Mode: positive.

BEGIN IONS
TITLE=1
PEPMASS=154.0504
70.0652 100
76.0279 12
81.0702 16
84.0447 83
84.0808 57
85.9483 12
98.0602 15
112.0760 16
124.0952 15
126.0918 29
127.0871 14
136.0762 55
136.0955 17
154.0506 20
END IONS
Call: Ion formula probably C7H8NO3+. CE 40.

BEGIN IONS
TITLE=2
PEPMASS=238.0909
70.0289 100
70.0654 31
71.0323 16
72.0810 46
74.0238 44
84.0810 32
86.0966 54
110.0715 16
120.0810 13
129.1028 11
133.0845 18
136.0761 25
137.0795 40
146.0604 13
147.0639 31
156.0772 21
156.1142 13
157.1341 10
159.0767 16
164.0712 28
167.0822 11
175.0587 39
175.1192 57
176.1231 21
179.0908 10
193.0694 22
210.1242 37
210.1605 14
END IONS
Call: Mass differences fit CH3NO to 193.0694. By mass alone: 159.0767 C6H11N2O3+, 156.0772 C6H10N3O2+, 136.0761 C8H10NO+, 120.0810 C8H10N+, 110.0715 C5H8N3+, 86.0966 C5H12N+, 84.0810 C5H10N+, 74.0238 C2H4NO2+, 72.0810 C4H10N+, 70.0654 C4H8N+, 70.0289 C3H4NO+. No formula scored well. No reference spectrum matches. CE 30.

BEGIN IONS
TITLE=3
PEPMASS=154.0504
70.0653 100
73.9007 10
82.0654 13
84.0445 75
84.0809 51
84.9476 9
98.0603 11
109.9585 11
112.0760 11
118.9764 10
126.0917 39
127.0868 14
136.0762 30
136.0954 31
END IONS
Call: Ion formula probably C7H8NO3+. Confidence 0.74. CE 40.
Peaks: 98.0603: C5H8NO+; 84.0445: C4H6NO+; 82.0654: C5H8N+; 70.0653: C4H8N+

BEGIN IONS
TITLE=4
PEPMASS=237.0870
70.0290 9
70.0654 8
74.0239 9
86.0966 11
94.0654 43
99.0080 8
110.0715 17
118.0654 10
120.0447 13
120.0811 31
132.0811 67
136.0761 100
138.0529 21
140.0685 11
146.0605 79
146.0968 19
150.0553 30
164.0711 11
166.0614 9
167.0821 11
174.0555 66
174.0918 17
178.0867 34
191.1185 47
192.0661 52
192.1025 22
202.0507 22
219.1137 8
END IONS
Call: Likely Formylkynurenine, NC(CC(=O)c1ccccc1NC=O)C(=O)O (C11H12N2O4, [M+H]+). Confidence 0.75. CE 30.
Possible structures for C11H12N2O4 [M+H]+ (probability): Formylkynurenine, NC(CC(=O)c1ccccc1NC=O)C(=O)O (75%); 4-(2-aminophenyl)-2-formamido-4-oxobutanoic acid, Nc1ccccc1C(=O)CC(NC=O)C(=O)O (12%); none of these (13%)
Peaks: 202.0507: C11H8NO3+; 192.0661: C10H10NO3+; 178.0867: C10H12NO2+; 174.0555: C10H8NO2+; 167.0821: C8H11N2O2+; 164.0711: C9H10NO2+ from *CC(=O)c1ccccc1NC=O; 150.0553: C8H8NO2+ from *C(=O)c1ccccc1NC=O; 146.0968: C10H12N+; 146.0605: C9H8NO+; 136.0761: C8H10NO+; 132.0811: C9H10N+; 120.0811: C8H10N+; 120.0447: C7H6NO+ from *c1ccccc1NC=O; 118.0654: C8H8N+; 99.0080: C4H3O3+; 94.0654: C6H8N+; 74.0239: C2H4NO2+; 70.0654: C4H8N+; 70.0290: C3H4NO+

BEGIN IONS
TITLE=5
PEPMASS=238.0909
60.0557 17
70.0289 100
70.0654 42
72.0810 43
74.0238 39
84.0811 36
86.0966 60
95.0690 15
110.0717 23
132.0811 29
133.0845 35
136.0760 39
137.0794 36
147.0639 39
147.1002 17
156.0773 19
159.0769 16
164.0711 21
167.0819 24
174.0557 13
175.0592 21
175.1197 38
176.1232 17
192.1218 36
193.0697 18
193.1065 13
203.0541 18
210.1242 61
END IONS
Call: Ion formula probably C11H13N2O4+. What was isolated is the M+1 isotope of that ion. CE 30.

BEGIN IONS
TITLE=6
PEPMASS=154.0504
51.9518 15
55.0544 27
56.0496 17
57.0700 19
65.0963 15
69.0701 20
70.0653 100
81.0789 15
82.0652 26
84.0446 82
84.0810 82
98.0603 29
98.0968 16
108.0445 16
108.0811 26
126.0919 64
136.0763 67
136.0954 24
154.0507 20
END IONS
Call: Ion formula probably C7H8NO3+. CE 40.

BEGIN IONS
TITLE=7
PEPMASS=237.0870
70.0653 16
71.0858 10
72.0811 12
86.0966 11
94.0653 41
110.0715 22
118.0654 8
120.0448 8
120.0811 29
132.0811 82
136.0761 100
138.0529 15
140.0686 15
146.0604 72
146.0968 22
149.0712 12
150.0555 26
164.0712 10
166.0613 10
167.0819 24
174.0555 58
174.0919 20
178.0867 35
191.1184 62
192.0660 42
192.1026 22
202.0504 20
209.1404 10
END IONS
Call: Likely Formylkynurenine, NC(CC(=O)c1ccccc1NC=O)C(=O)O (C11H12N2O4, [M+H]+). Confidence 0.76. CE 30.
Possible structures for C11H12N2O4 [M+H]+ (probability): Formylkynurenine, NC(CC(=O)c1ccccc1NC=O)C(=O)O (76%); 4-(2-aminophenyl)-2-formamido-4-oxobutanoic acid, Nc1ccccc1C(=O)CC(NC=O)C(=O)O (12%); none of these (12%)
Peaks: 202.0504: C11H8NO3+; 192.0660: C10H10NO3+; 178.0867: C10H12NO2+; 174.0555: C10H8NO2+; 167.0819: C8H11N2O2+; 164.0712: C9H10NO2+ from *CC(=O)c1ccccc1NC=O; 150.0555: C8H8NO2+ from *C(=O)c1ccccc1NC=O; 149.0712: C8H9N2O+; 146.0968: C10H12N+; 146.0604: C9H8NO+; 136.0761: C8H10NO+; 132.0811: C9H10N+; 120.0811: C8H10N+; 120.0448: C7H6NO+ from *c1ccccc1NC=O; 118.0654: C8H8N+; 94.0653: C6H8N+; 70.0653: C4H8N+

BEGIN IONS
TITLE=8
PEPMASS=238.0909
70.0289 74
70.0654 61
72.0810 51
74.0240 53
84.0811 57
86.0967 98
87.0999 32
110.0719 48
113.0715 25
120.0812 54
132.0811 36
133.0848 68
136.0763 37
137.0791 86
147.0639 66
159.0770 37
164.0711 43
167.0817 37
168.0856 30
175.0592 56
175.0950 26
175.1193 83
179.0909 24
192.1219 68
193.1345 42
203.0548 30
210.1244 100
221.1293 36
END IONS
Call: Mass differences fit H2O + NH3 to 203.0548. By mass alone: 159.0770 C6H11N2O3+, 136.0763 C8H10NO+, 132.0811 C9H10N+, 120.0812 C8H10N+, 113.0715 C5H9N2O+, 110.0719 C5H8N3+, 86.0967 C5H12N+, 84.0811 C5H10N+, 74.0240 C2H4NO2+, 72.0810 C4H10N+, 70.0654 C4H8N+, 70.0289 C3H4NO+. No formula scored well. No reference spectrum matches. CE 30.

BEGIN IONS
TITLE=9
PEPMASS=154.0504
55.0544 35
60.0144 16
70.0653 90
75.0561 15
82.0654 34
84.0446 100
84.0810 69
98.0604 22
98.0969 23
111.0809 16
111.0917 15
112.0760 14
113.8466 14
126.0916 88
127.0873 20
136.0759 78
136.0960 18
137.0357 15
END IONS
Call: Ion formula probably C7H8NO3+. A better scan would help confirm this. CE 40.

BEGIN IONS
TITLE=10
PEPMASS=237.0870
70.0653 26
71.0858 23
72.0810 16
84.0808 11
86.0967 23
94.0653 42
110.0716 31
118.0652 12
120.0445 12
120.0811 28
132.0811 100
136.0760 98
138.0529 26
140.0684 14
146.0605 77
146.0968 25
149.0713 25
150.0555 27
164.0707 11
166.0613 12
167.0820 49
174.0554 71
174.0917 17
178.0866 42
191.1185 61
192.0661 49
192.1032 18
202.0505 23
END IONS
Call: Likely Formylkynurenine, NC(CC(=O)c1ccccc1NC=O)C(=O)O (C11H12N2O4, [M+H]+). Confidence 0.75. CE 30.
Possible structures for C11H12N2O4 [M+H]+ (probability): Formylkynurenine, NC(CC(=O)c1ccccc1NC=O)C(=O)O (75%); 4-(2-aminophenyl)-2-formamido-4-oxobutanoic acid, Nc1ccccc1C(=O)CC(NC=O)C(=O)O (12%); none of these (13%)
Peaks: 202.0505: C11H8NO3+; 192.0661: C10H10NO3+; 178.0866: C10H12NO2+; 174.0554: C10H8NO2+; 167.0820: C8H11N2O2+; 164.0707: C9H10NO2+ from *CC(=O)c1ccccc1NC=O; 150.0555: C8H8NO2+ from *C(=O)c1ccccc1NC=O; 149.0713: C8H9N2O+; 146.0968: C10H12N+; 146.0605: C9H8NO+; 136.0760: C8H10NO+; 132.0811: C9H10N+; 120.0811: C8H10N+; 120.0445: C7H6NO+ from *c1ccccc1NC=O; 118.0652: C8H8N+; 94.0653: C6H8N+; 84.0808: C5H10N+; 70.0653: C4H8N+

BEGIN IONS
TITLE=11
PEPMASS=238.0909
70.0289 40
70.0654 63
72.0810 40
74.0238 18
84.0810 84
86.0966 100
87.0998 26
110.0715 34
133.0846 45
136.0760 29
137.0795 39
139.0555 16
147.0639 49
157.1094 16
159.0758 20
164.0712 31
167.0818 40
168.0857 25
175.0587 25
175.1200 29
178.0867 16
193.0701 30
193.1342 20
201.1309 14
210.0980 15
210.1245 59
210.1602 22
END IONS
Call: Mass differences fit CH3NO to 193.0701. By mass alone: 136.0760 C8H10NO+, 110.0715 C5H8N3+, 86.0966 C5H12N+, 84.0810 C5H10N+, 74.0238 C2H4NO2+, 72.0810 C4H10N+, 70.0654 C4H8N+, 70.0289 C3H4NO+. No formula scored well. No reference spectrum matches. CE 30.

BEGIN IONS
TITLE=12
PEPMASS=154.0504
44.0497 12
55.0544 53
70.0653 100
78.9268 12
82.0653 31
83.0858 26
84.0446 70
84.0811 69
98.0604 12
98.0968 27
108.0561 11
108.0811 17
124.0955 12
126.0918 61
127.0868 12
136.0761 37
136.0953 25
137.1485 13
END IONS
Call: Ion formula probably C7H8NO3+. A better scan would help confirm this. CE 40.

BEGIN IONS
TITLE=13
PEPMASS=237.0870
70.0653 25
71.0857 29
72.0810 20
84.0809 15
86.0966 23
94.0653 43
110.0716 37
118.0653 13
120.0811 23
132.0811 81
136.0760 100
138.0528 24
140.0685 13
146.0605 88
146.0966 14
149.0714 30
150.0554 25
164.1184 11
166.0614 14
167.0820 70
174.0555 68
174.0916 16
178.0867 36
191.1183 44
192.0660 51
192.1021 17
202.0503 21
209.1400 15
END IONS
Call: Likely Formylkynurenine, NC(CC(=O)c1ccccc1NC=O)C(=O)O (C11H12N2O4, [M+H]+). Confidence 0.76. CE 30.
Possible structures for C11H12N2O4 [M+H]+ (probability): Formylkynurenine, NC(CC(=O)c1ccccc1NC=O)C(=O)O (76%); 4-(2-aminophenyl)-2-formamido-4-oxobutanoic acid, Nc1ccccc1C(=O)CC(NC=O)C(=O)O (12%); none of these (12%)
Peaks: 202.0503: C11H8NO3+; 192.0660: C10H10NO3+; 178.0867: C10H12NO2+; 174.0555: C10H8NO2+; 167.0820: C8H11N2O2+; 150.0554: C8H8NO2+ from *C(=O)c1ccccc1NC=O; 149.0714: C8H9N2O+; 146.0966: C10H12N+; 146.0605: C9H8NO+; 136.0760: C8H10NO+; 132.0811: C9H10N+; 120.0811: C8H10N+; 118.0653: C8H8N+; 94.0653: C6H8N+; 84.0809: C5H10N+; 70.0653: C4H8N+

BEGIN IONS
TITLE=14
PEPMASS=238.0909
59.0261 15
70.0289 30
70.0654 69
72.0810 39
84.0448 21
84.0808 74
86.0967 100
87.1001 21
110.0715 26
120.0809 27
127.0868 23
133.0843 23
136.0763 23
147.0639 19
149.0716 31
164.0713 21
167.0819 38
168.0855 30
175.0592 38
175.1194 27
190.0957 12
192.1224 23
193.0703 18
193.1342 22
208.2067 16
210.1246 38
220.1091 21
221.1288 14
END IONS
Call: Mass differences fit CH3NO to 193.0703. By mass alone: 136.0763 C8H10NO+, 120.0809 C8H10N+, 110.0715 C5H8N3+, 86.0967 C5H12N+, 84.0808 C5H10N+, 84.0448 C4H6NO+, 72.0810 C4H10N+, 70.0654 C4H8N+, 70.0289 C3H4NO+. No formula scored well. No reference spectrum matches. CE 30.

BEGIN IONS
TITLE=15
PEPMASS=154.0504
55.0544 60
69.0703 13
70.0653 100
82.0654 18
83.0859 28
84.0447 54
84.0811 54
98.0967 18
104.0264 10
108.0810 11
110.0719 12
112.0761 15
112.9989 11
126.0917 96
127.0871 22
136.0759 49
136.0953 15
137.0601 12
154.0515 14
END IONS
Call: Ion formula probably C7H8NO3+. A better scan would help confirm this. CE 40.

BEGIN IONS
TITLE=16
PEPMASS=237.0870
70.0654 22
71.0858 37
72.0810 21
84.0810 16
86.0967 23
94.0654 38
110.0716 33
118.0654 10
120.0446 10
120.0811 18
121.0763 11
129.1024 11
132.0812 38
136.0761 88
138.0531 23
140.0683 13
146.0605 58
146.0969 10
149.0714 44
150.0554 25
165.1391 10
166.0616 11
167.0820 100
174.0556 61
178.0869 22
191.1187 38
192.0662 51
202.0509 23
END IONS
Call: Likely Formylkynurenine, NC(CC(=O)c1ccccc1NC=O)C(=O)O (C11H12N2O4, [M+H]+). Confidence 0.76. CE 30.
Possible structures for C11H12N2O4 [M+H]+ (probability): Formylkynurenine, NC(CC(=O)c1ccccc1NC=O)C(=O)O (76%); 4-(2-aminophenyl)-2-formamido-4-oxobutanoic acid, Nc1ccccc1C(=O)CC(NC=O)C(=O)O (12%); none of these (12%)
Peaks: 202.0509: C11H8NO3+; 192.0662: C10H10NO3+; 178.0869: C10H12NO2+; 174.0556: C10H8NO2+; 167.0820: C8H11N2O2+; 150.0554: C8H8NO2+ from *C(=O)c1ccccc1NC=O; 149.0714: C8H9N2O+; 146.0969: C10H12N+; 146.0605: C9H8NO+; 136.0761: C8H10NO+; 132.0812: C9H10N+; 121.0763: C7H9N2+; 120.0811: C8H10N+; 120.0446: C7H6NO+ from *c1ccccc1NC=O; 118.0654: C8H8N+; 94.0654: C6H8N+; 84.0810: C5H10N+; 70.0654: C4H8N+

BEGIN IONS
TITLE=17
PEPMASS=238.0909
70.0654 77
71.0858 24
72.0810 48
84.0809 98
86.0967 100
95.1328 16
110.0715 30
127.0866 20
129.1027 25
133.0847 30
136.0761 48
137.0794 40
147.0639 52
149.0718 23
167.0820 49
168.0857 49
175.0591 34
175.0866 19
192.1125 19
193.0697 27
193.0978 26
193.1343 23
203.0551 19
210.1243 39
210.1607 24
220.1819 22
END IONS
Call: Ion formula probably C11H13N2O4+. What was isolated is the M+1 isotope of that ion. CE 30.

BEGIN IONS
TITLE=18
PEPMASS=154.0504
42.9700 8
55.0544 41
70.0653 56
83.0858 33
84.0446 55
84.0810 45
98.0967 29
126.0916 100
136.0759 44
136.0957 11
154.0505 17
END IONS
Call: Ion formula probably C7H8NO3+. A better scan would help confirm this. CE 40.

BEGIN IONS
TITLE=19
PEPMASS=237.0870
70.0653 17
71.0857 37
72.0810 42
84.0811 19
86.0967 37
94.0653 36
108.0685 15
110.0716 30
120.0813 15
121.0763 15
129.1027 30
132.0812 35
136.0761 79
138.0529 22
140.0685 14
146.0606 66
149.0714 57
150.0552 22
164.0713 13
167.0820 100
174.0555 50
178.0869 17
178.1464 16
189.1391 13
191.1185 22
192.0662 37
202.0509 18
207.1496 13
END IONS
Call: Likely Formylkynurenine, NC(CC(=O)c1ccccc1NC=O)C(=O)O (C11H12N2O4, [M+H]+). Confidence 0.75. CE 30.
Possible structures for C11H12N2O4 [M+H]+ (probability): Formylkynurenine, NC(CC(=O)c1ccccc1NC=O)C(=O)O (75%); 4-(2-aminophenyl)-2-formamido-4-oxobutanoic acid, Nc1ccccc1C(=O)CC(NC=O)C(=O)O (12%); none of these (13%)
Peaks: 202.0509: C11H8NO3+; 192.0662: C10H10NO3+; 178.0869: C10H12NO2+; 174.0555: C10H8NO2+; 167.0820: C8H11N2O2+; 164.0713: C9H10NO2+ from *CC(=O)c1ccccc1NC=O; 150.0552: C8H8NO2+ from *C(=O)c1ccccc1NC=O; 149.0714: C8H9N2O+; 146.0606: C9H8NO+; 136.0761: C8H10NO+; 132.0812: C9H10N+; 121.0763: C7H9N2+; 120.0813: C8H10N+; 108.0685: C6H8N2+•; 94.0653: C6H8N+; 84.0811: C5H10N+; 70.0653: C4H8N+

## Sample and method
Organism or sample type: Bacteroides uniformis
Mass spectrometer: Thermo Orbitrap Exploris 480
This injection: medium: tryptic soy broth; strain: strain H2; material: culture supernatant; condition: MECFS; sample source: Human gut bacteria
Dataset: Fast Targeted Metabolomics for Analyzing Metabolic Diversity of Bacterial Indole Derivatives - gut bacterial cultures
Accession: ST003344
